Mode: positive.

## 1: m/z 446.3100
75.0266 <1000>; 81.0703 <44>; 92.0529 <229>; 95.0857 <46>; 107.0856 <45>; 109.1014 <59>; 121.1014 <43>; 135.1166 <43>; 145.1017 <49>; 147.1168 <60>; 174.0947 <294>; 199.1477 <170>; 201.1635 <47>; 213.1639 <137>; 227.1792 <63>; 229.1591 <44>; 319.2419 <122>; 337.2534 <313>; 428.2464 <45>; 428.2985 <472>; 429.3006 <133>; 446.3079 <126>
Best ion formula, uncertain: C27H44NO2S+. Confidence 0.72. RT = 4.5 min.
Ranked candidates: CSCCNC(=O)CCC(C)C1CCC2C3C(O)C(O)C4CC(O)CCC4(C)C3CCC12C as [M+H-2H2O]+ 0.17; CSCCNC(=O)CCC(C)C1CCC2C3C(O)CC4CC(=O)CCC4(C)C3CCC12C as [M+H-H2O]+ (in silico) 0.06; other 0.77
Peaks: m/z 75.0266 C3H7S+; m/z 81.0703 C6H9+; m/z 92.0529 C3H10NS+; m/z 95.0857 C7H11+; m/z 107.0856 C8H11+; m/z 109.1014 C8H13+; m/z 121.1014 C9H13+; m/z 135.1166 C10H15+; m/z 145.1017 C11H13+; m/z 147.1168 C11H15+; m/z 174.0947 C8H16NOS+; m/z 199.1477 C15H19+; m/z 201.1635 C15H21+; m/z 213.1639 C16H21+; m/z 227.1792 C17H23+; m/z 229.1591 C16H21O+; m/z 319.2419 C24H31+; m/z 337.2534 C24H33O+; m/z 428.2985 C27H42NOS+ loss of H2O; m/z 446.3079 C27H44NO2S+ (precursor)

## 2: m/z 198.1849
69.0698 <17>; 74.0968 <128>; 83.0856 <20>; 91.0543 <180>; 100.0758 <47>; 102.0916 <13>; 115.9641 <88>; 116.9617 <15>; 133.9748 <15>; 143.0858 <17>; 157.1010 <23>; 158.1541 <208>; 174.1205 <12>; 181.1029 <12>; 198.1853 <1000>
Best ion formula, uncertain: C12H24NO+. Confidence 0.74. RT = 4.6 min.
Peaks: m/z 69.0698 C5H9+; m/z 74.0968 C4H12N+; m/z 83.0856 C6H11+; m/z 91.0543 C7H7+; m/z 100.0758 C5H10NO+ loss of C7H14; m/z 102.0916 C5H12NO+ loss of C7H12; m/z 158.1541 C9H20NO+ loss of C3H4; m/z 198.1853 C12H24NO+ (precursor)

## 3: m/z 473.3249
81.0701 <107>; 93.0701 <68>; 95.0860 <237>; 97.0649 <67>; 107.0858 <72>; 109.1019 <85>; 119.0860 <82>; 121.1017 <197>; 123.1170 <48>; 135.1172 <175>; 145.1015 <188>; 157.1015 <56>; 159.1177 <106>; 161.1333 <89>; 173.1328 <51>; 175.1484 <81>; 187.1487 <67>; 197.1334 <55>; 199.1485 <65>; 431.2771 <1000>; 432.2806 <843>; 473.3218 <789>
Best ion formula, uncertain: C27H46NaO5+. Confidence 0.54. RT = 4.6 min.
Ranked candidates for C27H46O5 [M+Na]+: CC(C)OC(=O)CCC(C)C1CCC2C3C(O)C(O)C4CC(O)CCC4(C)C3CCC12C 0.30; CCCOC(=O)CCC(C)C1CCC2C3C(O)CC4CC(O)CCC4(C)C3CC(O)C12C 0.04; CC(C)OC1CC2CC(O)CCC2(C)C2CC(O)C3(C)C(C(C)CCC(=O)O)CCC3C12 0.03; CC(C)OC(=O)CCC(C)C1CCC2C3C(O)CC4CC(O)CCC4(C)C3CC(O)C12C 0.03; other 0.60
Peaks: m/z 81.0701 C6H9+; m/z 93.0701 C7H9+; m/z 95.0860 C7H11+; m/z 97.0649 C6H9O+; m/z 107.0858 C8H11+; m/z 109.1019 C8H13+; m/z 119.0860 C9H11+; m/z 121.1017 C9H13+; m/z 123.1170 C9H15+; m/z 135.1172 C10H15+; m/z 145.1015 C11H13+; m/z 157.1015 C12H13+; m/z 159.1177 C12H15+; m/z 161.1333 C12H17+; m/z 173.1328 C13H17+; m/z 175.1484 C13H19+; m/z 187.1487 C14H19+; m/z 197.1334 C15H17+; m/z 199.1485 C15H19+; m/z 431.2771 C24H40NaO5+ loss of C3H6; m/z 473.3218 C27H46NaO5+ (precursor)

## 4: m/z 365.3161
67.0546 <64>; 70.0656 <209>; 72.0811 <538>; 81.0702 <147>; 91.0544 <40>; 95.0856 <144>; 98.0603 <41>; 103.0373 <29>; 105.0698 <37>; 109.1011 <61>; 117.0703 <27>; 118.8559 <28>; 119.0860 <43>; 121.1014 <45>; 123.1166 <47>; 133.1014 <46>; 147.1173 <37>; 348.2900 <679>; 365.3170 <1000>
A weak lead: FA 18:3;O amide of putrescine, C22H40N2O2, [M+H]+. Confidence 0.83. RT = 4.6 min.
Peaks: m/z 67.0546 C5H7+; m/z 70.0656 C4H8N+; m/z 72.0811 C4H10N+; m/z 81.0702 C6H9+; m/z 91.0544 C7H7+; m/z 95.0856 C7H11+; m/z 98.0603 C5H8NO+; m/z 105.0698 C8H9+; m/z 109.1011 C8H13+; m/z 117.0703 C9H9+; m/z 119.0860 C9H11+; m/z 121.1014 C9H13+; m/z 123.1166 C9H15+; m/z 133.1014 C10H13+; m/z 147.1173 C11H15+; m/z 348.2900 C22H38NO2+ loss of NH3; m/z 365.3170 C22H41N2O2+ (precursor)

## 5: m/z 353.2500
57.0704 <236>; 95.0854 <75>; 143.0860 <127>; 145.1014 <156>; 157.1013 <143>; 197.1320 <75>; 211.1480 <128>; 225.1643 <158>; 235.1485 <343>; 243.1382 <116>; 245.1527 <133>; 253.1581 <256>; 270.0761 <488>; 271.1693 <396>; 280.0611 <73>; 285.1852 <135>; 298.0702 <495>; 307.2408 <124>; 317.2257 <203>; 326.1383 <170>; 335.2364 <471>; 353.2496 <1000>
Best ion formula, uncertain: C24H33O2+. Confidence 0.61. RT = 4.6 min.
Peaks: m/z 57.0704 C4H9+; m/z 95.0854 C7H11+; m/z 143.0860 C11H11+; m/z 145.1014 C11H13+; m/z 157.1013 C12H13+; m/z 197.1320 C15H17+; m/z 211.1480 C16H19+; m/z 225.1643 C17H21+; m/z 235.1485 C18H19+; m/z 243.1382 C16H19O2+; m/z 245.1527 C16H21O2+; m/z 253.1581 C18H21O+; m/z 271.1693 C18H23O2+ loss of C6H10; m/z 285.1852 C19H25O2+ loss of C5H8; m/z 317.2257 C24H29+ loss of 2 H2O; m/z 335.2364 C24H31O+ loss of H2O; m/z 353.2496 C24H33O2+ (precursor)

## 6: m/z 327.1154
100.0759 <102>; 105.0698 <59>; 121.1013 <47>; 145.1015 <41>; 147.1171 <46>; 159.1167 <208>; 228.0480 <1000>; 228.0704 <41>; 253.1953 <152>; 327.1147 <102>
Candidate ion formulas, none certain: C18H19N2O2S+ (71% of fragment height). Small ions: 159.1167 C12H15+, 105.0698 C8H9+, 100.0759 C5H10NO+. RT = 4.7 min

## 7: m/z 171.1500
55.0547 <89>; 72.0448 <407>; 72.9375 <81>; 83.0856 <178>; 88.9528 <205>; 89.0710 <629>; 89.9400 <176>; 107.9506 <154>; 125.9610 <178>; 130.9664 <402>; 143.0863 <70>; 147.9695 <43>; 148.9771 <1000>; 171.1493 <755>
Best ion formula, uncertain: C9H19N2O+. RT = 4.7 min

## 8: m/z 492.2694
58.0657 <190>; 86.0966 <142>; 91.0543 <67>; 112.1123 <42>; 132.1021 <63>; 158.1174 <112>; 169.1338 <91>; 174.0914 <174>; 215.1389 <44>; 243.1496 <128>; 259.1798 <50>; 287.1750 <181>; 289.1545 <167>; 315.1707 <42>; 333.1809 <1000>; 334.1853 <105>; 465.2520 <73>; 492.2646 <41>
Best ion formula, uncertain: C25H38N3O7+. Confidence 0.52. RT = 4.7 min.
Peaks: m/z 58.0657 C3H8N+; m/z 86.0966 C5H12N+; m/z 91.0543 C7H7+; m/z 112.1123 C7H14N+; m/z 132.1021 C6H14NO2+; m/z 158.1174 C8H16NO2+; m/z 169.1338 C9H17N2O+; m/z 174.0914 C11H12NO+; m/z 215.1389 C10H19N2O3+; m/z 243.1496 C15H19N2O+; m/z 259.1798 C16H23N2O+; m/z 287.1750 C17H23N2O2+; m/z 289.1545 C16H21N2O3+; m/z 315.1707 C18H23N2O3+; m/z 333.1809 C18H25N2O4+

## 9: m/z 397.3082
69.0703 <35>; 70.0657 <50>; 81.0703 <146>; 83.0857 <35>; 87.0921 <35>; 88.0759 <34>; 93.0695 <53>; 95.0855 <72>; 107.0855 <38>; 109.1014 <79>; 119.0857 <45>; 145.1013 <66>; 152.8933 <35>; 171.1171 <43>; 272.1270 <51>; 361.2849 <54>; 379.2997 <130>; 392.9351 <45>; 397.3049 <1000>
Small ions: 171.1171 C13H15+, 145.1013 C11H13+, 119.0857 C9H11+, 109.1014 C8H13+, 107.0855 C8H11+, 95.0855 C7H11+, 93.0695 C7H9+, 88.0759 C4H10NO+, 87.0921 C4H11N2+, 83.0857 C6H11+, 81.0703 C6H9+, 70.0657 C4H8N+, 69.0703 C5H9+. Often a marker: 70.0657 (proline immonium); isomers are possible. RT = 4.7 min

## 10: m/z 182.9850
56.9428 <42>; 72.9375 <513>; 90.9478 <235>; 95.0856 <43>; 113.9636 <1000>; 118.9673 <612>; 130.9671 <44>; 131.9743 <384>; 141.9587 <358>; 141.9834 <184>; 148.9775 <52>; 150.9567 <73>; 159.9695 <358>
Likely inorganic or metal-containing ion. Confidence 0.80. RT = 4.7 min

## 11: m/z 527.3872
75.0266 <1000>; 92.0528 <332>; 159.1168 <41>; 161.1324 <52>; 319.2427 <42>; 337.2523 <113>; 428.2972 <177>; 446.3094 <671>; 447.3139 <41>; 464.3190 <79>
Best ion formula, uncertain: C29H55N2O4S+. A better scan would help confirm this. Confidence 0.75. RT = 4.8 min.
Peaks: m/z 75.0266 C3H7S+; m/z 92.0528 C3H10NS+; m/z 159.1168 C12H15+; m/z 161.1324 C12H17+; m/z 319.2427 C16H35N2O2S+; m/z 337.2523 C16H37N2O3S+; m/z 428.2972 C27H42NOS+ loss of C2H13NO3; m/z 446.3094 C27H44NO2S+ loss of C2H11NO2; m/z 464.3190 C27H46NO3S+ loss of C2H9NO

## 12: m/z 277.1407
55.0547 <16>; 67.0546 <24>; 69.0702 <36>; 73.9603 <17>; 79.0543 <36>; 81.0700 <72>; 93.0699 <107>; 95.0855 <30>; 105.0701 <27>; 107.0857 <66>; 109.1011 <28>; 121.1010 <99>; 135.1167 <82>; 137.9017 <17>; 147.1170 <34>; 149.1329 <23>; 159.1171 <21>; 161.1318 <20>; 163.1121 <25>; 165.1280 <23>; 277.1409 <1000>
Ion C14H22NaO4+, likely [M+Na]+ of C14H22O4; structure open. Confidence 0.87. RT = 4.8 min.
Peaks: m/z 55.0547 C4H7+; m/z 67.0546 C5H7+; m/z 69.0702 C5H9+; m/z 79.0543 C6H7+; m/z 81.0700 C6H9+; m/z 93.0699 C7H9+; m/z 95.0855 C7H11+; m/z 105.0701 C8H9+; m/z 107.0857 C8H11+; m/z 109.1011 C8H13+; m/z 121.1010 C9H13+; m/z 135.1167 C10H15+; m/z 147.1170 C11H15+; m/z 149.1329 C11H17+; m/z 159.1171 C12H15+; m/z 161.1318 C12H17+; m/z 163.1121 C11H15O+; m/z 165.1280 C11H17O+; m/z 277.1409 C14H22NaO4+ (precursor)

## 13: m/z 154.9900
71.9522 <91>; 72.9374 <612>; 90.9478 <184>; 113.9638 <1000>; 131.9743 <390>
Likely inorganic or metal-containing ion. Confidence 0.80. RT = 4.9 min

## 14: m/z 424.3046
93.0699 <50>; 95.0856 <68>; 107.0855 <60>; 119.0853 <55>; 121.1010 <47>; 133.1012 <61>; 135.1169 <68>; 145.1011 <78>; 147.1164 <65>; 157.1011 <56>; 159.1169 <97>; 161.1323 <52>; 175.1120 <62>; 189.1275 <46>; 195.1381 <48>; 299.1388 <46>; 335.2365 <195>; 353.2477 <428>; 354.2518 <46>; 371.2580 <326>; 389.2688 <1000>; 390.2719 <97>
[M+NH4]+ of C24H38O5; probably CC(CCC(=O)O)C1CCC2C3C(=O)C(O)C4CC(O)CCC4(C)C3CCC12C or a near isomer. Confidence 0.75. RT = 4.9 min.
Ranked candidates for C24H38O5 [M+NH4]+: CC(CCC(=O)O)C1CCC2C3C(=O)C(O)C4CC(O)CCC4(C)C3CCC12C 0.11; other 0.89
Peaks: m/z 93.0699 C7H9+; m/z 95.0856 C7H11+; m/z 107.0855 C8H11+; m/z 119.0853 C9H11+; m/z 121.1010 C9H13+; m/z 133.1012 C10H13+; m/z 135.1169 C10H15+; m/z 145.1011 C11H13+; m/z 147.1164 C11H15+; m/z 157.1011 C12H13+; m/z 159.1169 C12H15+; m/z 161.1323 C12H17+; m/z 175.1120 C12H15O+; m/z 189.1275 C13H17O+; m/z 195.1381 C12H19O2+; m/z 335.2365 C24H31O+ loss of H11NO4; m/z 353.2477 C24H33O2+ loss of H9NO3; m/z 371.2580 C24H35O3+ loss of 2 H2O + NH3; m/z 389.2688 C24H37O4+ loss of H2O + NH3

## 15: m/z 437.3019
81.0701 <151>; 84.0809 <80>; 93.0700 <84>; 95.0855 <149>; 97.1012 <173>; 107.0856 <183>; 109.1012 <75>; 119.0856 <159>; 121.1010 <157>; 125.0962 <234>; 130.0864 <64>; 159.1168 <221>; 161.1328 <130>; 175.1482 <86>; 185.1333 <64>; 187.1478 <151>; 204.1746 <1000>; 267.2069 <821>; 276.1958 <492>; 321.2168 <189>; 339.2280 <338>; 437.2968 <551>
Candidate ion formulas, none certain: C24H41N2O5+ (100% of fragment height). Top candidate: [M+H]+ of C24H40N2O5. Assuming C24H41N2O5+: fragments: 339.2280 C18H31N2O4+, 321.2168 C18H29N2O3+, 276.1958 C17H26NO2+, 267.2069 C15H27N2O2+, 204.1746 C14H22N+, 187.1478 C14H19+, 185.1333 C14H17+, 175.1482 C13H19+, 161.1328 C12H17+, 159.1168 C12H15+, 130.0864 C6H12NO2+, 125.0962 C8H13O+, 121.1010 C9H13+, 119.0856 C9H11+, 109.1012 C8H13+, 107.0856 C8H11+, 97.1012 C7H13+, 95.0855 C7H11+, 93.0700 C7H9+, 84.0809 C5H10N+, 81.0701 C6H9+. RT = 4.9 min

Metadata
Species: Rattus norvegicus
Mass spectrometer: Q Exactive
Study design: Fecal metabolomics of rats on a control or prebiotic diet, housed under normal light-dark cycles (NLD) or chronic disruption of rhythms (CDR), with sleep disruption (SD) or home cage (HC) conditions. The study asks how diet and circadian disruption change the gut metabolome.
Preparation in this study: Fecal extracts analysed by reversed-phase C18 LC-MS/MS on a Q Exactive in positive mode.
Run details: treatment: control diet; material: feces
Title: ONR Primary - Rat - fecal
